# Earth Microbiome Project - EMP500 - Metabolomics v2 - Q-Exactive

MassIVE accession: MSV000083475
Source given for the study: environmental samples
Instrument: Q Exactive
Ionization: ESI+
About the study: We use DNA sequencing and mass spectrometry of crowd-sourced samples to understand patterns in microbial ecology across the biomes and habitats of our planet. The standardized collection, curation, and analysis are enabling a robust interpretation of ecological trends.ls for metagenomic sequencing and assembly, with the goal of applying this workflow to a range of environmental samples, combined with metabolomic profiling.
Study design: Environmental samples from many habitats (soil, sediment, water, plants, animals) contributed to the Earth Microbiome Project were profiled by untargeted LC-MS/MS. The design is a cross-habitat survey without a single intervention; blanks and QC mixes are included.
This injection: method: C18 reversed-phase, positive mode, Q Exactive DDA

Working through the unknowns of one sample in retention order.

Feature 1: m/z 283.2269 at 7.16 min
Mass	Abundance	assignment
55.055	18	C4H7+
57.070	31	C4H9+
67.055	35	C5H7+
69.070	33	C5H9+
71.086	30	C5H11+
81.070	57	C6H9+
85.101	89	C6H13+
93.070	27	C7H9+
95.086	65	C7H11+
99.080	21	C6H11O+
107.086	24	C8H11+
109.101	39	C8H13+
113.096	100	C7H13O+
121.101	54
123.117	18	C9H15+
125.096	32	C8H13O+
135.117	21	C10H15+
141.091	30	C8H13O2+
141.127	31	C9H17O+
155.107	82	C9H15O2+
223.206	20	C15H27O+ (C2H4O2 lost)
251.201	51	C16H27O2+ (CH4O lost)
Identity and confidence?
A weak lead: FA 16:2;O methyl ester, C17H30O3, [M+H]+. (p = 0.61)

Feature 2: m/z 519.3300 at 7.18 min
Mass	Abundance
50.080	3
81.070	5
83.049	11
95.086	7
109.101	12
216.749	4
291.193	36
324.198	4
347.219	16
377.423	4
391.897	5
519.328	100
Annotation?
Low-mass fragments fit 109.101 C8H13+, 95.086 C7H11+, 83.049 C5H7O+, 81.070 C6H9+. Formula candidates: C28H48NaO7+ (score 0.10, explains 69%).

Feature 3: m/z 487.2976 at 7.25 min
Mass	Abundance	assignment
57.070	42	C4H9+
263.047	53	C13H12O4P+
319.110	63	C17H20O4P+
375.172	100	C21H28O4P+
431.235	19	C25H36O4P+ (C4H8 lost)
What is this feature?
Tentatively CC(C)(C)c1cc2c(c(C(C)(C)C)c1)OP(=O)(O)Oc1c(cc(C(C)(C)C)cc1C(C)(C)C)C2 (C29H43O4P, [M+H]+). (p = 0.53).
Candidates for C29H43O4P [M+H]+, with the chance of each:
- 53% CC(C)(C)c1cc2c(c(C(C)(C)C)c1)OP(=O)(O)Oc1c(cc(C(C)(C)C)cc1C(C)(C)C)C2
- 4% CC(C)(C)c1ccc2c(C(C)(C)C)c1Cc1c(C(C)(C)C)ccc(c1C(C)(C)C)OP(=O)(O)O2
- 4% COP1(=O)Oc2c(cc(C(C)(C)C)cc2C(C)(C)C)-c2cc(C(C)(C)C)cc(C(C)(C)C)c2O1
- 4% CC(C)(C)c1cc2c(c(C(C)(C)C)c1)Cc1c(cc(C(C)(C)C)cc1C(C)(C)C)OP(=O)(O)O2
- 35% not listed

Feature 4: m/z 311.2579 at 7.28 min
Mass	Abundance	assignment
55.055	23	C4H7+
57.034	25	C3H5O+
57.070	19	C4H9+
67.055	21	C5H7+
69.070	55	C5H9+
71.086	13	C5H11+
79.054	9	C6H7+
81.070	39	C6H9+
83.086	41	C6H11+
93.070	13	C7H9+
95.086	40	C7H11+
97.065	7	C6H9O+
97.101	31	C7H13+
107.086	16	C8H11+
109.101	12	C8H13+
111.117	9	C8H15+
121.101	24
123.117	10	C9H15+
135.117	25	C10H15+
149.132	12	C11H17+
195.175	8	C13H23O+
311.260	100	C19H35O3+ precursor
Which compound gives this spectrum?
A weak lead: MG 16:1, C19H36O4, [M+H-H2O]+. (p = 0.53)

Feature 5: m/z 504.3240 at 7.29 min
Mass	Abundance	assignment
57.070	26	C4H9+
68.029	4
68.036	5
203.205	4
263.048	22	C13H12O4P+
298.171	4
312.866	4
319.110	49	C17H20O4P+
322.949	4
364.336	4
367.657	4
375.172	100	C21H28O4P+
431.234	47	C25H36O4P+ (C4H11N lost)
463.278	4
487.296	23	C29H44O4P+ (NH3 lost)
What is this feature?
Tentatively CC(C)(C)c1cc2c(c(C(C)(C)C)c1)OP(=O)(O)Oc1c(cc(C(C)(C)C)cc1C(C)(C)C)C2 (C29H43O4P, [M+NH4]+). (p = 0.62).
Candidates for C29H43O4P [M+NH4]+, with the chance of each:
- 62% CC(C)(C)c1cc2c(c(C(C)(C)C)c1)OP(=O)(O)Oc1c(cc(C(C)(C)C)cc1C(C)(C)C)C2
- 38% not listed

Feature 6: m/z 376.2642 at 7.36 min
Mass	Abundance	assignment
81.070	2
86.060	100	C4H8NO+
98.060	2
112.075	3
117.070	11	C9H9+
119.086	26	C9H11+
129.070	3
131.086	7	C10H11+
145.101	85	C11H13+
157.101	8	C12H13+
159.117	34	C12H15+
171.117	3
185.132	13	C14H17+
230.154	5	C15H20NO+
249.163	4
270.185	5	C18H24NO+
376.262	38	C26H34NO+ precursor
Identity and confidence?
Best ion formula, uncertain: C26H34NO+. (p = 0.58)

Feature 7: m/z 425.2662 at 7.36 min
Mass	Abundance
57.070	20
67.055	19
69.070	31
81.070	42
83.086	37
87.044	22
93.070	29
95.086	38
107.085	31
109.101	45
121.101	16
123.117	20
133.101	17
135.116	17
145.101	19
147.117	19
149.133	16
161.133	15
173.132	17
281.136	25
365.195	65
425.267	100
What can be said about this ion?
Low-mass fragments fit 161.133 C12H17+, 147.117 C11H15+, 135.116 C10H15+, 133.101 C10H13+, 123.117 C9H15+, 109.101 C8H13+, 107.085 C8H11+, 95.086 C7H11+, 93.070 C7H9+, 87.044 C4H7O2+, 83.086 C6H11+, 81.070 C6H9+, 69.070 C5H9+, 67.055 C5H7+.

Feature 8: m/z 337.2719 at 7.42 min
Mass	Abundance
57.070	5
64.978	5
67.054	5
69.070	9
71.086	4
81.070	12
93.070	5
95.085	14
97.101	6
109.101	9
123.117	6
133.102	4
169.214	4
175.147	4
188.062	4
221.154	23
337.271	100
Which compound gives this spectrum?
Low-mass fragments fit 123.117 C9H15+, 109.101 C8H13+, 97.101 C7H13+, 95.085 C7H11+, 93.070 C7H9+, 81.070 C6H9+, 71.086 C5H11+, 69.070 C5H9+, 67.054 C5H7+.
